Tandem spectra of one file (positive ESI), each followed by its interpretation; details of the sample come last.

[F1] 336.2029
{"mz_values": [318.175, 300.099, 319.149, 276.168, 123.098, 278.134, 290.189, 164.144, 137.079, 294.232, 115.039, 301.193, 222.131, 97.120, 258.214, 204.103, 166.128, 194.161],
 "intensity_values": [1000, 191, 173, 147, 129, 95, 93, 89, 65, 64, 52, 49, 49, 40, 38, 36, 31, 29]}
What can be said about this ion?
Low-mass fragments fit 115.039 C5H7O3+. No confident formula. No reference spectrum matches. Eluted at 31.1 min.

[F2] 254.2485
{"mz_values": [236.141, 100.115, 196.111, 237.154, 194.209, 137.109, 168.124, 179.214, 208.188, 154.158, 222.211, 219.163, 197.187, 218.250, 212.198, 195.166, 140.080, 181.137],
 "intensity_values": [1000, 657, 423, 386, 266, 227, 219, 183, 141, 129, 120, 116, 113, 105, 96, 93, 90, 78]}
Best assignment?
Ion formula probably C16H32NO+. Much of the strong signal is not assigned to this ion. Eluted at 31.2 min.

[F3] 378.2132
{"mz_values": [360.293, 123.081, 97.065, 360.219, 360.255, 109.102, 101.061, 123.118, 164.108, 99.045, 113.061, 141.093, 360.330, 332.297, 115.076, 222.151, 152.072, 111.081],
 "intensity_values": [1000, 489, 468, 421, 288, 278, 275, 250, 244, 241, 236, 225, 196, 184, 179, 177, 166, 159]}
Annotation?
Ion formula probably C17H32NO8+. The call may need more than this one scan. Eluted at 31.2 min.
Fragment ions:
  m/z 164.108 C10H14NO+
  m/z 152.072 C8H10NO2+
  m/z 123.118 C9H15+
  m/z 123.081 C8H11O+
  m/z 115.076 C6H11O2+
  m/z 113.061 C6H9O2+
  m/z 111.081 C7H11O+
  m/z 109.102 C8H13+
  m/z 101.061 C5H9O2+
  m/z 99.045 C5H7O2+
  m/z 97.065 C6H9O+

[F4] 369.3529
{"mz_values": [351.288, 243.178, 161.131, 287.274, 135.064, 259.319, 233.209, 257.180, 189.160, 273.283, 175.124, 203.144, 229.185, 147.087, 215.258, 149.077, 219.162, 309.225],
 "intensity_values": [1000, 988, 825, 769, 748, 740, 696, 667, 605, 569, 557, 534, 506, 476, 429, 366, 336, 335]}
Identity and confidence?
The ion is C27H45+. A better scan would help confirm this. Much of the strong signal is not assigned to this ion. Eluted at 31.4 min.

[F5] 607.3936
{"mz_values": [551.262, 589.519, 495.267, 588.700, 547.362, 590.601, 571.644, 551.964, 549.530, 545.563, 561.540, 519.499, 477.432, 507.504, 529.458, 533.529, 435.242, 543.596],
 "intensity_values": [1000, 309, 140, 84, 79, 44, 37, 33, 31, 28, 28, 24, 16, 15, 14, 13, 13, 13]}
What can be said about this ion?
Ion formula probably C38H56O4P+. A better scan would help confirm this. Much of the strong signal is not assigned to this ion. Eluted at 31.5 min.

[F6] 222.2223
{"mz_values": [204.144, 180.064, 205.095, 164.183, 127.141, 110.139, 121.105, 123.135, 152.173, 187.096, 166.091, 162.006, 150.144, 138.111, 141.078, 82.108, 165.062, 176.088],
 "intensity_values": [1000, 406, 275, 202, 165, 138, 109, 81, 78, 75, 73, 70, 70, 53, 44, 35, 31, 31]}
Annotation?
Ion formula probably C15H28N+. A better scan would help confirm this. Much of the strong signal is not assigned to this ion. Eluted at 31.8 min.

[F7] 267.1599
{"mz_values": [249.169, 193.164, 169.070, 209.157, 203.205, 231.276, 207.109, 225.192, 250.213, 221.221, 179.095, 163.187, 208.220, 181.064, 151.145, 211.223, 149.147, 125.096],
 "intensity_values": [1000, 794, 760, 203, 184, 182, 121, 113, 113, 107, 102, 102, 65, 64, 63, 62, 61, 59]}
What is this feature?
The ion is C15H23O4+. A better scan would help confirm this. Much of the strong signal is not assigned to this ion. Eluted at 31.8 min.

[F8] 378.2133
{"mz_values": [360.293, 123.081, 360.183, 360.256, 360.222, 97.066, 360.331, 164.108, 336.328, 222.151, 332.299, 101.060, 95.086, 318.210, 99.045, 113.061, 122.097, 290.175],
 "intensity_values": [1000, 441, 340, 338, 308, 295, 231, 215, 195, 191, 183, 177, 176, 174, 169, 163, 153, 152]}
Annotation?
Ion formula probably C17H32NO8+. The call may need more than this one scan. Eluted at 31.8 min.

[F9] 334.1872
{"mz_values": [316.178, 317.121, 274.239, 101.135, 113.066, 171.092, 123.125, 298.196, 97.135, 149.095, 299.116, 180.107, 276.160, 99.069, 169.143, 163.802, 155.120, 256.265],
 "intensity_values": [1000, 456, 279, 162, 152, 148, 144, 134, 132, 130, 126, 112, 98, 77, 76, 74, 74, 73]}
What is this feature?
Precursor loses H2O to 316.178. Low-mass fragments fit 171.092 C11H11N2+. No confident formula. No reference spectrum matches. Eluted at 32.3 min.

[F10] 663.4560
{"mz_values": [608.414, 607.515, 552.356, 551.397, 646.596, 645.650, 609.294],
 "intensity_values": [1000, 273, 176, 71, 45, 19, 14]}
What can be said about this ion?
Likely Tris(2,4-di-tert-butylphenyl)phosphate, CC(C)(C)c1ccc(OP(=O)(Oc2ccc(C(C)(C)C)cc2C(C)(C)C)Oc2ccc(C(C)(C)C)cc2C(C)(C)C)c(C(C)(C)C)c1 (C42H63O4P, [M+H]+). Class: Organic phosphoric acids and derivatives. A better scan would help confirm this. Eluted at 32.3 min.
Possible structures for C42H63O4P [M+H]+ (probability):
  Tris(2,4-di-tert-butylphenyl)phosphate, CC(C)(C)c1ccc(OP(=O)(Oc2ccc(C(C)(C)C)cc2C(C)(C)C)Oc2ccc(C(C)(C)C)cc2C(C)(C)C)c(C(C)(C)C)c1 77%
  something else 23%

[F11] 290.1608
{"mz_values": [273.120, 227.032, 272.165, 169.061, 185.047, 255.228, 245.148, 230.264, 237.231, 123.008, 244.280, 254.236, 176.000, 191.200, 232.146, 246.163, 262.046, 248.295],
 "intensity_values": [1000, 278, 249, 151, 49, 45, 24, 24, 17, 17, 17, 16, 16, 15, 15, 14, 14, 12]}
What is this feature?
The ion is C13H24NO6+. A better scan would help confirm this. Eluted at 32.5 min.

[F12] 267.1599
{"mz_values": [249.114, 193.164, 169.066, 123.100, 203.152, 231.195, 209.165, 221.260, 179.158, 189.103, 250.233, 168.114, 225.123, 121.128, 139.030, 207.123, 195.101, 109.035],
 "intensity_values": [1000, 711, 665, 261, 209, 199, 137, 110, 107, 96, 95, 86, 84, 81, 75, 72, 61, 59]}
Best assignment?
The ion is C15H23O4+. A better scan would help confirm this. Much of the strong signal is not assigned to this ion. Eluted at 32.7 min.

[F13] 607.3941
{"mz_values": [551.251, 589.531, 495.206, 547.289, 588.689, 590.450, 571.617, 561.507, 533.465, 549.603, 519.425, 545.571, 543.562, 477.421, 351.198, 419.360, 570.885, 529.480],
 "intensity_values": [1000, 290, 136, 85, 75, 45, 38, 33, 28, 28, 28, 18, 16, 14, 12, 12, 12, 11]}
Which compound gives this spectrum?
Ion formula probably C38H56O4P+. A better scan would help confirm this. Much of the strong signal is not assigned to this ion. Eluted at 32.7 min.

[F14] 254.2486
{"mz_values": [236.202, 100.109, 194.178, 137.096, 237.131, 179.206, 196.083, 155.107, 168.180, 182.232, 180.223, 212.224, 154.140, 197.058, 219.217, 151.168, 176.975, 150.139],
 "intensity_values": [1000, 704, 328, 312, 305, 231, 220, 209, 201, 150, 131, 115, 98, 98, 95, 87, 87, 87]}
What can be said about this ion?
Ion formula probably C16H32NO+. Much of the strong signal is not assigned to this ion. Eluted at 33.0 min.

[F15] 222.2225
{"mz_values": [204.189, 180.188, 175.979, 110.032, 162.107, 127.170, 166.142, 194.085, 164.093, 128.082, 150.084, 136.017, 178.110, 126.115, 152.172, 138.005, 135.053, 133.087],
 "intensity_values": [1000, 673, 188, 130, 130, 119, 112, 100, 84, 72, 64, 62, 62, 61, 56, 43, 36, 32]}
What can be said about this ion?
Ion formula probably C15H28N+. Eluted at 33.1 min.
Fragment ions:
  m/z 204.189 C15H24+•

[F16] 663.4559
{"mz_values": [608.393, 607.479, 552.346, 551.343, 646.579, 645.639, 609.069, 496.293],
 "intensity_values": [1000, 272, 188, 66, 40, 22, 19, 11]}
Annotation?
The ion is C42H64O4P+. A better scan would help confirm this. Much of the strong signal is not assigned to this ion. Eluted at 33.3 min.

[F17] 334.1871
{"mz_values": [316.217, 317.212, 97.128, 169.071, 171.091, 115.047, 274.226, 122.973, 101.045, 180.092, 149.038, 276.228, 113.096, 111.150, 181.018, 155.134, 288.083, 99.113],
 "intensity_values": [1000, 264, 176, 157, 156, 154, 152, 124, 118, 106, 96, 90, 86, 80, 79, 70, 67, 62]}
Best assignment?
No confident formula. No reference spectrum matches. Eluted at 33.4 min.

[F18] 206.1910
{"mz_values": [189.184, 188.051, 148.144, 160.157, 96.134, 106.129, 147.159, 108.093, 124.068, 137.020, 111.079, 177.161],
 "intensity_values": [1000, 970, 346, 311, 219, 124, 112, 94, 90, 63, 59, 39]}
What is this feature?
No confident formula. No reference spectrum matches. Eluted at 33.4 min.

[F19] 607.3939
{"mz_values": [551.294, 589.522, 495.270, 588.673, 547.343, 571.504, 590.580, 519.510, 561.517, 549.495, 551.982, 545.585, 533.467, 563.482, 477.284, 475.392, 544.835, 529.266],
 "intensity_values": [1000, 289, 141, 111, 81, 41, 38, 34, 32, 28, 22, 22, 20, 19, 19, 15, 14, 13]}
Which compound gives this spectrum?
Ion formula probably C38H56O4P+. A better scan would help confirm this. Much of the strong signal is not assigned to this ion. Eluted at 33.4 min.

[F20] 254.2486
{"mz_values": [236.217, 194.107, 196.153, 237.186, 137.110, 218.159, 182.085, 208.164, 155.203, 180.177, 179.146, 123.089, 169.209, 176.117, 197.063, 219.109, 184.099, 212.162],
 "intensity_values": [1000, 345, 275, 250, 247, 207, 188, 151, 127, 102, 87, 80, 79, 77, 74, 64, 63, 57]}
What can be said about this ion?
Ion formula probably C16H32NO+. A better scan would help confirm this. Much of the strong signal is not assigned to this ion. Eluted at 33.8 min.

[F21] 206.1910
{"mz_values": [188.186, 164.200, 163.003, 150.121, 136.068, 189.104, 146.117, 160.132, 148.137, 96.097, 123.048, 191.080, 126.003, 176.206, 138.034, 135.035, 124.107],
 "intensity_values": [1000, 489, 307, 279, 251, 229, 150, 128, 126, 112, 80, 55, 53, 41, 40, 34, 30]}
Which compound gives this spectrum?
Ion formula probably C14H24N+. A better scan would help confirm this. Much of the strong signal is not assigned to this ion. Eluted at 33.8 min.

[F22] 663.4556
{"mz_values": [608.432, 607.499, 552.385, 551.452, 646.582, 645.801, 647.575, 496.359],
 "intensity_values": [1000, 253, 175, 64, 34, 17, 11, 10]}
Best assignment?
The ion is C42H64O4P+. A better scan would help confirm this. Eluted at 33.9 min.

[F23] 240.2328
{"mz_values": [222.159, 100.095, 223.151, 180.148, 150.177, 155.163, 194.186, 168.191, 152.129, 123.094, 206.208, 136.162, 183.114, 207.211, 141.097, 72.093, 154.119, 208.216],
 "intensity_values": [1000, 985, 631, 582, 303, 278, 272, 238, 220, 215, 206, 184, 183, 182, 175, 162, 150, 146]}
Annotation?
Ion formula probably C15H30NO+. Much of the strong signal is not assigned to this ion. Eluted at 33.9 min.

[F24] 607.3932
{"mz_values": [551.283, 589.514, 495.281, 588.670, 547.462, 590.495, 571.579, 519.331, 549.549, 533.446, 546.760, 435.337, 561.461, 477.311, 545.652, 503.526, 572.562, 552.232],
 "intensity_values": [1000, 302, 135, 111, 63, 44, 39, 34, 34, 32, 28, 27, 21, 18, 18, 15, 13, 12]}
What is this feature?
Ion formula probably C38H56O4P+. A better scan would help confirm this. Much of the strong signal is not assigned to this ion. Eluted at 34.0 min.

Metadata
Sample origin: Homo sapiens
MS platform: LTQ Orbitrap Velos
Sample: time: 24 h; material: cells; treatment: mock infection; strain: HEK293T-ACE2
Study: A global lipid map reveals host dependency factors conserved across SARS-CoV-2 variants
